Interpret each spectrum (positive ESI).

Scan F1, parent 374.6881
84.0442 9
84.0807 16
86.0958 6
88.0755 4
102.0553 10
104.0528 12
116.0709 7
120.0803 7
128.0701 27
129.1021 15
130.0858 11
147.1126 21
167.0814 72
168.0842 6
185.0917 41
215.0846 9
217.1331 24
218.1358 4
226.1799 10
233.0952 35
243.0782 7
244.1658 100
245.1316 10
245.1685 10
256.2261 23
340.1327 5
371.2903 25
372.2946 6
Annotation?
Small ions: 116.0709 C5H10NO2+, 102.0553 C4H8NO2+, 86.0958 C5H12N+, 84.0807 C5H10N+. Commonly read as 84.0807 (lysine or pipecolate immonium), though other structures fit. RT 5.9 min.

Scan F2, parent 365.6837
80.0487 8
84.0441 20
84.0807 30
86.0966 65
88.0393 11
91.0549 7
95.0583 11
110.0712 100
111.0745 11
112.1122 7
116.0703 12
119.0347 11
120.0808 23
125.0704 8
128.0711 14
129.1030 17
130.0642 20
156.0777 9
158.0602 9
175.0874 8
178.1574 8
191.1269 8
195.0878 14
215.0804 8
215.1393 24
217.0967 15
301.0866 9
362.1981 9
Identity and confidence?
Small ions: 120.0808 C8H10N+, 116.0703 C5H10NO2+, 112.1122 C7H14N+, 91.0549 C7H7+, 88.0393 C3H6NO2+, 86.0966 C5H12N+, 84.0807 C5H10N+. Commonly read as 120.0808 (phenylalanine immonium), 86.0966 (leucine or isoleucine immonium), 84.0807 (lysine or pipecolate immonium), though other structures fit. RT 5.9 min.

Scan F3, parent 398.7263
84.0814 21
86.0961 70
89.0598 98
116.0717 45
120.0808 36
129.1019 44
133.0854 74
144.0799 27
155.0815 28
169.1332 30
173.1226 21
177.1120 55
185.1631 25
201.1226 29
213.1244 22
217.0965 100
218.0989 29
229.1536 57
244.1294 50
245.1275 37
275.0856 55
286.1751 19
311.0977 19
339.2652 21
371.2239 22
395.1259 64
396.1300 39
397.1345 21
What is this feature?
Small ions: 120.0808 C8H10N+, 116.0717 C5H10NO2+, 89.0598 C4H9O2+, 86.0961 C5H12N+, 84.0814 C5H10N+. Commonly read as 120.0808 (phenylalanine immonium), 89.0598 (polyethylene glycol unit), 86.0961 (leucine or isoleucine immonium), though other structures fit. RT 6.0 min.

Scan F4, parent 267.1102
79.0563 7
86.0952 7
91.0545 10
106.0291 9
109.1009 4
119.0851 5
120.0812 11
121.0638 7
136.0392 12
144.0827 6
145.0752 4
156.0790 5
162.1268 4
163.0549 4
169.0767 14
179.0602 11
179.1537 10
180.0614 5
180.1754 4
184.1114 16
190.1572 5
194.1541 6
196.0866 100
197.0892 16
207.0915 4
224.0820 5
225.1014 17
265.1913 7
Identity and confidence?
Losses from the precursor: C2H2O to 225.1014. Small ions: 120.0812 C8H10N+, 91.0545 C7H7+, 86.0952 C5H12N+. Ranked ion formulas (unconfirmed): C16H15N2O2+ 0.20. RT 6.1 min.

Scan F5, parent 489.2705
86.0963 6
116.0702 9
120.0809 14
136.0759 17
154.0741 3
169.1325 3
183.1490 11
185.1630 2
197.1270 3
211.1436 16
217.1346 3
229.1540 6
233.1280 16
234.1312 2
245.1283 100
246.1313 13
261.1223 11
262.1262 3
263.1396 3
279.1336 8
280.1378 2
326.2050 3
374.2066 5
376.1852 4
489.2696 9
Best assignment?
Tentatively CC(C)CC(N)C(=O)N1CCCC1C(=O)NC(Cc1ccc(O)cc1)C(=O)N1CCCC1C(=O)O or a related isomer (C25H36N4O6, [M+H]+). RT 6.1 min.
Ranked candidates for C25H36N4O6 [M+H]+: CC(C)CC(N)C(=O)N1CCCC1C(=O)NC(Cc1ccc(O)cc1)C(=O)N1CCCC1C(=O)O 0.18 | CCC(C)C(N)C(=O)N1CCCC1C(=O)NC(Cc1ccc(O)cc1)C(=O)N1CCCC1C(=O)O (in silico) 0.04 | something else 0.78
Peak assignments: m/z 86.0963 C5H12N+ | m/z 116.0702 C5H10NO2+ | m/z 120.0809 C8H10N+ | m/z 136.0759 C8H10NO+ | m/z 183.1490 C10H19N2O+ | m/z 211.1436 C11H19N2O2+ | m/z 229.1540 C11H21N2O3+ | m/z 233.1280 C13H17N2O2+ | m/z 245.1283 C14H17N2O2+ | m/z 261.1223 C14H17N2O3+ | m/z 279.1336 C14H19N2O4+ | m/z 374.2066 C20H28N3O4+ | m/z 376.1852 C19H26N3O5+ | m/z 489.2696 C25H37N4O6+ precursor

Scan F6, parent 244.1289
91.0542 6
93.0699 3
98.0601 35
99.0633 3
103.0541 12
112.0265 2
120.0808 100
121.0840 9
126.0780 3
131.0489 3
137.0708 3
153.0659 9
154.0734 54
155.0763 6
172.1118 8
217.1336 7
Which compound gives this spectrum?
Small ions: 120.0808 C8H10N+. Commonly read as 120.0808 (phenylalanine immonium), though other structures fit. Ranked ion formulas (unconfirmed): C10H18N3O4+ 0.26. RT 6.1 min.

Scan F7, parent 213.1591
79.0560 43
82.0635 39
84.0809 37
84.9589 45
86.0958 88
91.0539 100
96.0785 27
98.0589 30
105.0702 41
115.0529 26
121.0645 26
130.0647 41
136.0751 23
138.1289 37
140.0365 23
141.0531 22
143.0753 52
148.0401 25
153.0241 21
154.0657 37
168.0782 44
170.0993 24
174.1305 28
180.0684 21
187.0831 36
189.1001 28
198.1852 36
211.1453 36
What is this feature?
Tentative composition C11H21N2O2+. Much of the strong signal is not assigned to this ion. RT 6.1 min.

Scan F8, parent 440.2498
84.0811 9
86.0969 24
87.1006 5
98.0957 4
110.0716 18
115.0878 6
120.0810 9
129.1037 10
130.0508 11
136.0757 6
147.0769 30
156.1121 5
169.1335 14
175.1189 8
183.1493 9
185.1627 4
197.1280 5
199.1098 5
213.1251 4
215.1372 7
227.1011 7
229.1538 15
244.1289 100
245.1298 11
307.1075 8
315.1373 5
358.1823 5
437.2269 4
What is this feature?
Small ions: 129.1037 C6H13N2O+, 120.0810 C8H10N+, 115.0878 C5H11N2O+, 86.0969 C5H12N+, 84.0811 C5H10N+. Commonly read as 86.0969 (leucine or isoleucine immonium), though other structures fit. RT 6.1 min.

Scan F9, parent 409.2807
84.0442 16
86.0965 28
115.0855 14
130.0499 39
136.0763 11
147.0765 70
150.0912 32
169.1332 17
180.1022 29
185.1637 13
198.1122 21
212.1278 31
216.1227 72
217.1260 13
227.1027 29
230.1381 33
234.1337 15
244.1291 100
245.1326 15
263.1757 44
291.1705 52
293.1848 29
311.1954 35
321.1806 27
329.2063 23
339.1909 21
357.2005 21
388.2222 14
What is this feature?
Small ions: 130.0499 C5H8NO3+, 115.0855 C5H11N2O+, 86.0965 C5H12N+. Commonly read as 86.0965 (leucine or isoleucine immonium), though other structures fit. RT 6.2 min.

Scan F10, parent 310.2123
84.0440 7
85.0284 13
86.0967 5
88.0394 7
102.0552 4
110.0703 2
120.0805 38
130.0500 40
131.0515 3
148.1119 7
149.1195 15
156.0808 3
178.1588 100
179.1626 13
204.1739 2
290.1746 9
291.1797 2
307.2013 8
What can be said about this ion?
Small ions: 88.0394 C3H6NO2+, 86.0967 C5H12N+. RT 6.2 min.

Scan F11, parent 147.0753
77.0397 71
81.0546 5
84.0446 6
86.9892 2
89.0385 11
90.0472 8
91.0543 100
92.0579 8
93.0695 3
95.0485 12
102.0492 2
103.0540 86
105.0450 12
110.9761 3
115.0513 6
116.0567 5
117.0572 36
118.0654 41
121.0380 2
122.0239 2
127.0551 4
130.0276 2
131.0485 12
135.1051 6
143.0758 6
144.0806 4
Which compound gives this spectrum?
Small ions: 84.0446 C4H6NO+. RT 6.2 min.

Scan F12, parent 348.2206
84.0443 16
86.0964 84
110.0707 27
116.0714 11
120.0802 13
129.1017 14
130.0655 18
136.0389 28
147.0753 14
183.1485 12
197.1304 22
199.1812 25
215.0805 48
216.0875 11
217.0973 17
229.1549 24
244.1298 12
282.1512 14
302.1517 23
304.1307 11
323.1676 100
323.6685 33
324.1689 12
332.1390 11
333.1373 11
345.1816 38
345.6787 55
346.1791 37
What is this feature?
Small ions: 147.0753 C5H11N2O3+, 130.0655 C9H8N+, 116.0714 C5H10NO2+, 86.0964 C5H12N+. Commonly read as 130.0655 (indole methylene), 86.0964 (leucine or isoleucine immonium), though other structures fit. RT 6.2 min.

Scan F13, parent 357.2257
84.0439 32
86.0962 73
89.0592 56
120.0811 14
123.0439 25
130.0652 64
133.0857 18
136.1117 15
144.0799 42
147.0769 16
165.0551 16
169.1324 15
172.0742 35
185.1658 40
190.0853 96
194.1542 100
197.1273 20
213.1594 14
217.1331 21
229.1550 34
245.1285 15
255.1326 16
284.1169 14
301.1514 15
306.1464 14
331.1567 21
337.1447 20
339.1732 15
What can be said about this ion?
Small ions: 130.0652 C9H8N+, 120.0811 C8H10N+, 89.0592 C4H9O2+, 86.0962 C5H12N+. Commonly read as 130.0652 (indole methylene), 89.0592 (polyethylene glycol unit), 86.0962 (leucine or isoleucine immonium), though other structures fit. RT 6.2 min.

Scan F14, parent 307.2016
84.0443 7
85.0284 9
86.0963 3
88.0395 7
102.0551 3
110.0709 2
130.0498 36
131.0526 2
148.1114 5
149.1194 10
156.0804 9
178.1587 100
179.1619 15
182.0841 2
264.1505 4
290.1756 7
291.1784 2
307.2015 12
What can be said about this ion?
Losses from the precursor: C5H7NO3 to 178.1587. Ranked ion formulas (unconfirmed): C17H27N2O3+ 0.82. If right, neutral C17H26N2O3, [M+H]+. Under C17H27N2O3+: assigned ions: 290.1756 C17H24NO3+, 178.1587 C12H20N+, 156.0804 C11H10N+, 148.1114 C10H14N+, 130.0498 C5H8NO3+, 88.0395 C3H6NO2+, 85.0284 C4H5O2+, 84.0443 C4H6NO+. RT 6.2 min.

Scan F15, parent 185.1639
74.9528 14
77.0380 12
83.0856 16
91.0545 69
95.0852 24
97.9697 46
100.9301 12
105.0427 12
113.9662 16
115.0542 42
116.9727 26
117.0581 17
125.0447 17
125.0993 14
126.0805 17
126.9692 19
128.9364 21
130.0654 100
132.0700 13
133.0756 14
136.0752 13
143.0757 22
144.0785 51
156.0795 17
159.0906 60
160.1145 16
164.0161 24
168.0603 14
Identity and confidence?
Small ions: 83.0856 C6H11+. RT 6.3 min.

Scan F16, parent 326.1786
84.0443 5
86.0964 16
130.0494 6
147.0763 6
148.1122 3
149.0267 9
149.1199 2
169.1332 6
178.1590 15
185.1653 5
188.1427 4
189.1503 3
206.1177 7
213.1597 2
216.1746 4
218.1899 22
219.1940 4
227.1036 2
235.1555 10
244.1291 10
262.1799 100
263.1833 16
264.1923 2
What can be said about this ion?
Small ions: 86.0964 C5H12N+. Commonly read as 86.0964 (leucine or isoleucine immonium), though other structures fit. Ranked ion formulas (unconfirmed): C17H28NO3S+ 0.46. RT 6.4 min.

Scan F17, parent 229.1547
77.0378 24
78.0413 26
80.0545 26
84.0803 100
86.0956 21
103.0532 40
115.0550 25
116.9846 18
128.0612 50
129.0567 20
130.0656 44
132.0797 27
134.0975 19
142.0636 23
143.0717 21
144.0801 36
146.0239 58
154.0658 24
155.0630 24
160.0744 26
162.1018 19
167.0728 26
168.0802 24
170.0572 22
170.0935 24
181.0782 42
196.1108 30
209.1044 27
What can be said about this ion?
Small ions: 86.0956 C5H12N+, 84.0803 C5H10N+. Commonly read as 86.0956 (leucine or isoleucine immonium), 84.0803 (lysine or pipecolate immonium), though other structures fit. RT 6.4 min.

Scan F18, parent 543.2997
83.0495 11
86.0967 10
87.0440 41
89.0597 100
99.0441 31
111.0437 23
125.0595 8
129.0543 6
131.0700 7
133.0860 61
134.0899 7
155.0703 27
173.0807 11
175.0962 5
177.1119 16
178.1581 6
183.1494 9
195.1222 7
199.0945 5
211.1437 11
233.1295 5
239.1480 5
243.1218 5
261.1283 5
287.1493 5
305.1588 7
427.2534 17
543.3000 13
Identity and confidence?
Small ions: 89.0597 C4H9O2+, 87.0440 C4H7O2+, 86.0967 C5H12N+. Commonly read as 89.0597 (polyethylene glycol unit), though other structures fit. RT 6.4 min.

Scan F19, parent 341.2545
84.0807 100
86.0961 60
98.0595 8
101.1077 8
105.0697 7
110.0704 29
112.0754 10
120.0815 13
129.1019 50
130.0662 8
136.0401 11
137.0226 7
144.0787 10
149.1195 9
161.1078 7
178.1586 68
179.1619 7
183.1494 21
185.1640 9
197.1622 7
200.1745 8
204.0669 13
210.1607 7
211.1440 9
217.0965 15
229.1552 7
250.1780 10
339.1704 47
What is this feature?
Ranked ion formulas (unconfirmed): C17H33N4O3+ 0.67. If right, neutral C17H32N4O3, [M+H]+. Under C17H33N4O3+: fragment formulas: 229.1552 C11H21N2O3+, 211.1440 C11H19N2O2+, 210.1607 C11H20N3O+, 200.1745 C10H22N3O+, 185.1640 C10H21N2O+, 183.1494 C10H19N2O+, 178.1586 C12H20N+, 161.1078 C10H13N2+, 137.0226 C7H5O3+, 136.0401 C7H6NO2+, 130.0662 C9H8N+, 129.1019 C6H13N2O+, 120.0815 C8H10N+, 112.0754 C6H10NO+, 110.0704 C5H8N3+, 105.0697 C8H9+, 101.1077 C5H13N2+, 98.0595 C5H8NO+, 86.0961 C5H12N+, 84.0807 C5H10N+. RT 6.5 min.

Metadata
Organism or sample type: Xenorhabdus eapokensis
Mass spectrometer: impact
Study design: Crude butanol extract of Xenorhabdus eapokensis grown with Amberlite XAD-16 resin, screened by LC-MS/MS for tilivalline and analogs. The single run is analysed in a GNPS molecular network.
Material: bacterial culture extract
Extract: n-butanol extract of XAD-16 resin
Method: UPLC-ESI-qTOF Impact II, positive mode
Data set: Xenorhabdus eapokensis
Accession: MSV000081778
